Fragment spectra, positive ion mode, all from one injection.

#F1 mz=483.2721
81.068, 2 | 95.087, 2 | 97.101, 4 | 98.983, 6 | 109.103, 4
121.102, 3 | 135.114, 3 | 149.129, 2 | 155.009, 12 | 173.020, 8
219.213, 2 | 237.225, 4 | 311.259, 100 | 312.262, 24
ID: Ion C22H44O9P+, likely [M+H]+ of C22H43O9P; structure open. Class: Glycerophospholipids. A better scan would help confirm this. Elutes at 372 s.
Fragment ions: 97.101 C7H13+; 155.009 C3H8O5P+; 173.020 C3H10O6P+; 311.259 C19H35O3+

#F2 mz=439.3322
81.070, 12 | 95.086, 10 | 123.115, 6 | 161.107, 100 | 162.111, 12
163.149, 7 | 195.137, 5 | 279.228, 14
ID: By mass alone: 163.149 C12H19+, 161.107 C10H13N2+, 95.086 C7H11+, 81.070 C6H9+. Elutes at 376 s.

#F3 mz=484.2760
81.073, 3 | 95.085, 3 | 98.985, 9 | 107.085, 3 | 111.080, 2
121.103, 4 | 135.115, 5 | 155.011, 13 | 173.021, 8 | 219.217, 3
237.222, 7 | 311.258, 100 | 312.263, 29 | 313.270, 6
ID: A weak lead: LPG 16:1, C22H43O9P, [M+H]+. What was isolated is the M+1 isotope of that ion. Elutes at 377 s.

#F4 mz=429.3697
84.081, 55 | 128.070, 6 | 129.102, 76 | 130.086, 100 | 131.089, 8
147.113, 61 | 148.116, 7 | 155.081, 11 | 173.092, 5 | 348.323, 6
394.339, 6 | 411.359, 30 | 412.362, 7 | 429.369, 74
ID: Tentatively 6-amino-2-(12-hydroxyoctadecanoylamino)hexanoic acid, CCCCCCC(O)CCCCCCCCCCC(=O)NC(CCCCN)C(=O)O or a related isomer (C24H48N2O4, [M+H]+). Class: Carboxylic acids and derivatives. Elutes at 387 s.
Fragment ions: 84.081 C5H10N+; 128.070 C6H10NO2+; 129.102 C6H13N2O+; 130.086 C6H12NO2+; 147.113 C6H15N2O2+; 155.081 C7H11N2O2+; 173.092 C7H13N2O3+; 411.359 C24H47N2O3+ (H2O lost); 429.369 C24H49N2O4+ (precursor)
Chance of each structure for C24H48N2O4 [M+H]+: 0.26 6-amino-2-(12-hydroxyoctadecanoylamino)hexanoic acid, CCCCCCC(O)CCCCCCCCCCC(=O)NC(CCCCN)C(=O)O; 0.03 CCCCCCC(O)CCCCCCCCCCC(=O)NCCCCC(N)C(=O)O (in silico); 0.71 none of these

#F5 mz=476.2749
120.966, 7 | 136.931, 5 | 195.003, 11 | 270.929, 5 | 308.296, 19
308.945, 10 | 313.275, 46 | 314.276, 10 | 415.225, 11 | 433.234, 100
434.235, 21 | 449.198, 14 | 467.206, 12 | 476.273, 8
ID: A weak lead: LPE 16:0, C21H44NO7P, [M+Na]+. Elutes at 388 s.
Fragment ions: 195.003 C3H9NaO6P+; 308.296 C20H38NO+; 313.275 C19H37O3+; 433.234 C19H39NaO7P+ (C2H5N lost); 476.273 C21H44NNaO7P+ (precursor)

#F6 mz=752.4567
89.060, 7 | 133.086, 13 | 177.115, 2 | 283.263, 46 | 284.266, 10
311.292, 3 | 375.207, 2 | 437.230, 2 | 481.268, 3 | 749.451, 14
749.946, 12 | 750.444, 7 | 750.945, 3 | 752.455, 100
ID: By mass alone: 89.060 C4H9O2+. Elutes at 446 s.

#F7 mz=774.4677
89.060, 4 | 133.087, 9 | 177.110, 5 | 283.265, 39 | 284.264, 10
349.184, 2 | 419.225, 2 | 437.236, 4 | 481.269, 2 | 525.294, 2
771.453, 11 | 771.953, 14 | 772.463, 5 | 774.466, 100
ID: By mass alone: 89.060 C4H9O2+. Elutes at 447 s.

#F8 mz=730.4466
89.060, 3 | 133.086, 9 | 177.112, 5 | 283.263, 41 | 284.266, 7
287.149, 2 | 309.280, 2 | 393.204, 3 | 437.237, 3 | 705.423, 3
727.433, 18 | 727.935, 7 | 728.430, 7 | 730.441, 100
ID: By mass alone: 89.060 C4H9O2+. Elutes at 448 s.

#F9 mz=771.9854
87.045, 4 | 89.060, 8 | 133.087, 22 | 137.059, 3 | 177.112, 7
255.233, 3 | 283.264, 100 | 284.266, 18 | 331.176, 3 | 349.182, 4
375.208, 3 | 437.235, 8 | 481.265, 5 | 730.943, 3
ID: By mass alone: 89.060 C4H9O2+. Elutes at 452 s.

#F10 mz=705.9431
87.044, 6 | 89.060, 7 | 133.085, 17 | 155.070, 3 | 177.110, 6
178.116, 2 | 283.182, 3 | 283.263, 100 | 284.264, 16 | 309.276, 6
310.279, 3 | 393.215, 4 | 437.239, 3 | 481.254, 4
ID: By mass alone: 89.060 C4H9O2+, 87.044 C4H7O2+. Elutes at 454 s.

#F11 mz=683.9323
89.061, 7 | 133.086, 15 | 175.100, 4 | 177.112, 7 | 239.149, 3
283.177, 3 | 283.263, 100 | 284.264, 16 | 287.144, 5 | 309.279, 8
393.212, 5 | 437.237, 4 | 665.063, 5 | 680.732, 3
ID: By mass alone: 89.061 C4H9O2+. Elutes at 455 s.

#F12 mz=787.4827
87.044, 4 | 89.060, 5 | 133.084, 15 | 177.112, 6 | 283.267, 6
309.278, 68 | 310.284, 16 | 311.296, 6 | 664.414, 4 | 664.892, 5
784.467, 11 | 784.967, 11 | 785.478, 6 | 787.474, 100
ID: By mass alone: 89.060 C4H9O2+, 87.044 C4H7O2+. Elutes at 460 s.

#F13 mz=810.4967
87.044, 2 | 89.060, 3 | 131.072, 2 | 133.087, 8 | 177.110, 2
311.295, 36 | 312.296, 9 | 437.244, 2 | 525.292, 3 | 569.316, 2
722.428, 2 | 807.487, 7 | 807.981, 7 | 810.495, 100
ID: By mass alone: 89.060 C4H9O2+, 87.044 C4H7O2+. Elutes at 481 s.

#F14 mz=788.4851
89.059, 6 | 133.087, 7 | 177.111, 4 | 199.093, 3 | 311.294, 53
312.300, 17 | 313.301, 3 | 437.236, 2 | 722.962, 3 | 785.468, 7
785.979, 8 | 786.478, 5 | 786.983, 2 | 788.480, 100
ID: By mass alone: 89.059 C4H9O2+. Elutes at 482 s.

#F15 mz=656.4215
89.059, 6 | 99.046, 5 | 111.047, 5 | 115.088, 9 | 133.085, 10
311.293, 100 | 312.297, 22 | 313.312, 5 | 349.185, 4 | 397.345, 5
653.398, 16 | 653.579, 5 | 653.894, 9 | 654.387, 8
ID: By mass alone: 89.059 C4H9O2+. Ranked ion formulas (unconfirmed): C31H62NO13+ (58% of fragment height). Elutes at 487 s.

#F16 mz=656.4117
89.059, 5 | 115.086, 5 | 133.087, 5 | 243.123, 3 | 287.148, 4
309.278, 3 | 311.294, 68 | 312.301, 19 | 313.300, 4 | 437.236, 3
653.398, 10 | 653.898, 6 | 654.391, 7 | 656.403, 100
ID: By mass alone: 115.086 C5H11N2O+, 89.059 C4H9O2+. Elutes at 488 s.

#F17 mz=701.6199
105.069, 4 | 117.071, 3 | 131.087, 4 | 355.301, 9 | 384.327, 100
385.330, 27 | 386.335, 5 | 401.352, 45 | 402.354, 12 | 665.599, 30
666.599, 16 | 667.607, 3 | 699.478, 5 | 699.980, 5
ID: Tentative composition C44H81N2O4+. Class: Fatty Acyls. Elutes at 545 s.
Fragment ions: 355.301 C25H39O+; 384.327 C26H42NO+; 401.352 C26H45N2O+; 665.599 C44H77N2O2+ (2 H2O lost)
Chance of each structure for C44H80N2O4 [M+H]+: 0.28 CCCCCCC(O)CCCCCCCCCCC(=O)NCc1cccc(CNC(=O)CCCCCCCCCCC(O)CCCCCC)c1; 0.17 CCCCCCC(O)CCCCCCCCCCC(=O)NCc1ccc(CNC(=O)CCCCCCCCCCC(O)CCCCCC)cc1; 0.03 CCCCCCCC(O)CCCCCCCCCC(=O)NCc1cccc(CNC(=O)CCCCCCCCCC(O)CCCCCCC)c1; 0.52 none of these

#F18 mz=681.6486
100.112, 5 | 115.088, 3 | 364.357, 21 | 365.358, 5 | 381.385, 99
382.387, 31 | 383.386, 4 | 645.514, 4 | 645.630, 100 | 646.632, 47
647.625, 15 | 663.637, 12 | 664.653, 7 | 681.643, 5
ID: Tentatively CCCCCCC(O)CCCCCCCCCCC(=O)NCCCCCCNC(=O)CCCCCCCCCCC(O)CCCCCC or a related isomer (C42H84N2O4, [M+H]+). Class: Fatty Acyls. Elutes at 546 s.
Fragment ions: 100.112 C6H14N+; 364.357 C24H46NO+; 381.385 C24H49N2O+; 383.386 C25H51O2+; 645.630 C42H81N2O2+ (2 H2O lost); 663.637 C42H83N2O3+ (H2O lost); 681.643 C42H85N2O4+ (precursor)
Chance of each structure for C42H84N2O4 [M+H]+: 0.51 CCCCCCC(O)CCCCCCCCCCC(=O)NCCCCCCNC(=O)CCCCCCCCCCC(O)CCCCCC; 0.04 CCCCCCCCC(O)CCCCCCCCC(=O)NCCCCCCNC(=O)CCCCCCCCC(O)CCCCCCCC; 0.45 none of these

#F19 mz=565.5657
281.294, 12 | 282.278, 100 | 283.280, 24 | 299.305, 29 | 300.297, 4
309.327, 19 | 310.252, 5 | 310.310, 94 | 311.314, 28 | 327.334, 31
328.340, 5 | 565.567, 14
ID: [M+H]+ of C36H72N2O2; probably N-[2-(hexadecanoylamino)ethyl]octadecanamide, CCCCCCCCCCCCCCCCCC(=O)NCCNC(=O)CCCCCCCCCCCCCCC or a near isomer. Class: Fatty Acyls. Elutes at 556 s.
Fragment ions: 281.294 C18H37N2+; 282.278 C18H36NO+; 299.305 C18H39N2O+; 309.327 C20H41N2+; 310.310 C20H40NO+; 565.567 C36H73N2O2+ (precursor)
Chance of each structure for C36H72N2O2 [M+H]+: 0.73 N-[2-(hexadecanoylamino)ethyl]octadecanamide, CCCCCCCCCCCCCCCCCC(=O)NCCNC(=O)CCCCCCCCCCCCCCC; 0.27 none of these

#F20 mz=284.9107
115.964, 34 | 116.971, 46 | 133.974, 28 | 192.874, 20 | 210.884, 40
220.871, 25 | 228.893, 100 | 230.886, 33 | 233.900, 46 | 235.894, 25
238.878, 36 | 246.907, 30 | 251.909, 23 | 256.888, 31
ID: Likely inorganic or metal-containing ion. Elutes at 615 s.

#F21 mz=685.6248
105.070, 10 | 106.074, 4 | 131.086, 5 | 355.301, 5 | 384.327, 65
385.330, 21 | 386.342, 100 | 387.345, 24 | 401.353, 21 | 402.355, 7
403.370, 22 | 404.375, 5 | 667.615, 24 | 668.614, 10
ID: Tentative composition C44H81N2O3+. Elutes at 633 s.
Fragment ions: 105.070 C8H9+; 131.086 C10H11+; 355.301 C25H39O+; 384.327 C26H42NO+; 386.342 C26H44NO+; 401.353 C26H45N2O+; 403.370 C26H47N2O+; 667.615 C44H79N2O2+ (H2O lost)
Chance of each structure for C44H80N2O3 [M+H]+: 0.26 CCCCCCCCCCCCCCCCCC(=O)NCc1cccc(CNC(=O)CCCCCCCCCCC(O)CCCCCC)c1; 0.74 none of these

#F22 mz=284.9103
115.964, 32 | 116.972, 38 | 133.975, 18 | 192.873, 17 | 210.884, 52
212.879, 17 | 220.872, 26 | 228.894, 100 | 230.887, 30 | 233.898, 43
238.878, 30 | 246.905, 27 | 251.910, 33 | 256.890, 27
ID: Likely inorganic or metal-containing ion. Elutes at 648 s.

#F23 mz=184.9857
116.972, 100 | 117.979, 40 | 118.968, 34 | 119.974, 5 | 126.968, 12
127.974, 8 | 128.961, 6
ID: Likely inorganic or metal-containing ion. Elutes at 663 s.

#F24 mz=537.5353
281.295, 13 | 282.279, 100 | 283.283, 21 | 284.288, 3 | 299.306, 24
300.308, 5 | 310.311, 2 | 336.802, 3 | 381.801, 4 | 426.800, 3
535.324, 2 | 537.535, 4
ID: Tentatively N-[2-(hexadecanoylamino)ethyl]hexadecanamide, CCCCCCCCCCCCCCCC(=O)NCCNC(=O)CCCCCCCCCCCCCCC or a related isomer (C34H68N2O2, [M+H]+). Class: Fatty Acyls. Elutes at 678 s.
Fragment ions: 281.295 C18H37N2+; 282.279 C18H36NO+; 299.306 C18H39N2O+; 537.535 C34H69N2O2+ (precursor)
Chance of each structure for C34H68N2O2 [M+H]+: 0.66 N-[2-(hexadecanoylamino)ethyl]hexadecanamide, CCCCCCCCCCCCCCCC(=O)NCCNC(=O)CCCCCCCCCCCCCCC; 0.34 none of these

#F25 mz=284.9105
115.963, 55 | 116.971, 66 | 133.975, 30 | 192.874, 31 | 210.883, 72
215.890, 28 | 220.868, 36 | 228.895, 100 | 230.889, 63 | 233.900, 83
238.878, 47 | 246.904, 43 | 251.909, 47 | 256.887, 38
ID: Likely inorganic or metal-containing ion. Elutes at 678 s.

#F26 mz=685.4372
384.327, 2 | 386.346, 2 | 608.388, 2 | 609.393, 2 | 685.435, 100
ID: Ion formula C42H63NaO4P+; adduct and structure open. Another ion of the same compound would help confirm this. Elutes at 680 s.

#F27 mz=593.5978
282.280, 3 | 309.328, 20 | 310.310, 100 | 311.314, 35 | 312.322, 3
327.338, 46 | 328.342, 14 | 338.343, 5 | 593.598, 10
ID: [M+H]+ of C38H76N2O2; probably CCCCCCCCCCCCCCCCCC(=O)NCCNC(=O)CCCCCCCCCCCCCCCCC or a near isomer. Class: Fatty Acyls. Elutes at 688 s.
Fragment ions: 310.310 C20H40NO+; 327.338 C20H43N2O+; 338.343 C22H44NO+; 593.598 C38H77N2O2+ (precursor)
Chance of each structure for C38H76N2O2 [M+H]+: 0.75 CCCCCCCCCCCCCCCCCC(=O)NCCNC(=O)CCCCCCCCCCCCCCCCC; 0.25 none of these

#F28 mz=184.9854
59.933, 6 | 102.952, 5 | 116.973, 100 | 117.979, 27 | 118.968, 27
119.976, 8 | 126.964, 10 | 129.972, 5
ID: Likely inorganic or metal-containing ion. Elutes at 688 s.

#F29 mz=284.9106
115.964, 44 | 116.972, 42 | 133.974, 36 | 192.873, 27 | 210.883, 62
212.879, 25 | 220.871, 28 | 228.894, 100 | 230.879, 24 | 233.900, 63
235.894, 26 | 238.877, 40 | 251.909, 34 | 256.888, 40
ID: Likely inorganic or metal-containing ion. Elutes at 709 s.

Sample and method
Sample origin: Leptospira
Instrument: maXis
Medium: medium with vitamin B12
Strain: Manilae
Method: C18 LC-MS/MS positive mode, maXis
Study: Leptospira-media-test
Tags: Leptospira media
